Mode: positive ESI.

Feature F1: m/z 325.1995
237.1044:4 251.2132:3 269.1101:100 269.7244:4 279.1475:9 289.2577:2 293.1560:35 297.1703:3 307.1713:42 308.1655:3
Ion formula probably C18H29O5+. Another ion of the same compound would help confirm this. Some main peaks are unassigned, so the spectrum may be mixed. RT = 722 s

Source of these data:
Organism: Homo sapiens
MS platform: LTQ Orbitrap Velos
Preparation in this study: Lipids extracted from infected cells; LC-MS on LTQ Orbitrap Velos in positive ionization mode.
Dose: MOI 5
Treatment: mock infection
Strain: 2B4
Method: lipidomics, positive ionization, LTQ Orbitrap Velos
Time: 48 h post-infection
Material: cells
Dataset: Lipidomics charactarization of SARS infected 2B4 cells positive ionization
Keywords: proteomics
Accession: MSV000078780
